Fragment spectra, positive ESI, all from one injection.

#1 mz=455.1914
> 50 %: 229.1547 [C11H21N2O3+] / 223.1077 [C11H15N2O3+] / 86.0966 [C5H12N+] / 70.0654 [C4H8N+] | 20–50 %: 274.1190 [C14H16N3O3+] / 246.1238 [C13H16N3O2+] / 188.0710 [C11H10NO2+] / 132.0811 [C9H10N+] / 129.1025 [C6H13N2O+] / 72.0810 [C4H10N+]
Call: Likely formula C23H26N4O6 ([M+H]+, ion C23H27N4O6+). Observed at 161 s.
Ranked candidates for C23H26N4O6 [M+H]+: NC(CO)C(=O)NC(Cc1c[nH]c2ccccc12)C(=O)NC(Cc1ccc(O)cc1)C(=O)O, p=0.26; none of these, p=0.74

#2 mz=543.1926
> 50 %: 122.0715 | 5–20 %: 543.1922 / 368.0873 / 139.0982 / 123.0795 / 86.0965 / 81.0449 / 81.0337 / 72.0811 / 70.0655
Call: Fragments with one fitting formula: 139.0982 C6H11N4+, 122.0715 C6H8N3+, 86.0965 C5H12N+, 81.0449 C4H5N2+, 81.0337 C5H5O+, 72.0811 C4H10N+, 70.0655 C4H8N+. Formula: undetermined. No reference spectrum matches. Observed at 165 s.

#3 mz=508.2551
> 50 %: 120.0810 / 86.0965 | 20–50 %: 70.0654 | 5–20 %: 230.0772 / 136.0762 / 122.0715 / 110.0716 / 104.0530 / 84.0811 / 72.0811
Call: Formula candidates: C27H34N5O5+ 0.53. The first would be C27H33N5O5 as [M+H]+. If C27H34N5O5+: fragment formulas: 230.0772 C8H12N3O5+, 136.0762 C8H10NO+, 122.0715 C6H8N3+, 120.0810 C8H10N+, 110.0716 C5H8N3+, 86.0965 C5H12N+, 84.0811 C5H10N+, 72.0811 C4H10N+, 70.0654 C4H8N+. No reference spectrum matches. Observed at 167 s.

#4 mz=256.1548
> 50 %: 203.1071 [C13H15O2+ loss of 2 H2O + NH3] / 157.1013 [C12H13+ loss of CH9NO4] | 20–50 %: 256.1541 [C13H22NO4+ (precursor)] / 183.1134 / 175.1120 [C12H15O+ loss of CH7NO3] / 124.0761 / 116.0708 / 86.0966 / 72.0811 / 70.0654
Call: Ion formula probably C13H22NO4+. A better scan would help confirm this. Observed at 169 s.

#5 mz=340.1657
> 50 %: 340.1659 [C19H22N3O3+ (precursor)] / 225.1022 [C14H13N2O+] | 20–50 %: 295.1074 [C17H15N2O3+ loss of C2H7N] / 267.1127 [C16H15N2O2+ loss of C3H7NO] / 253.0971 [C15H13N2O2+ loss of C4H9NO] | 5–20 %: 268.1180 / 216.1017 [C13H14NO2+] / 182.0813 [C9H12NO3+] / 164.0705 [C9H10NO2+] / 70.0654 [C4H8N+]
Call: Ion formula probably C19H22N3O3+. Observed at 179 s.

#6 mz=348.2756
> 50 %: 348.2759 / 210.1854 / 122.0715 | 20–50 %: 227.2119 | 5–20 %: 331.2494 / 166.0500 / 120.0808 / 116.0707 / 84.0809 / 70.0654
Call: Ion formula probably C18H38NO5+. This ion alone may not settle the call. Observed at 180 s.

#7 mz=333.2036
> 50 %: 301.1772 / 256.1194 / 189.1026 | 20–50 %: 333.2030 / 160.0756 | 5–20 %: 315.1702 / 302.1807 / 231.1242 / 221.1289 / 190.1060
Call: Losses from the precursor: CH4O to 301.1772. Formula: undetermined. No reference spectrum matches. Observed at 184 s.

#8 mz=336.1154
> 50 %: 336.1154 [C16H16F2N3O3+ (precursor)] / 182.0816 [C9H12NO3+] / 164.0706 [C9H10NO2+] | 5–20 %: 321.0919 / 303.0813 / 136.0760 / 124.0759 [C7H10NO+] | ≤ 5 %: 198.0603 / 183.0852 / 165.0743
Call: Ion formula probably C16H16F2N3O3+. Observed at 185 s.

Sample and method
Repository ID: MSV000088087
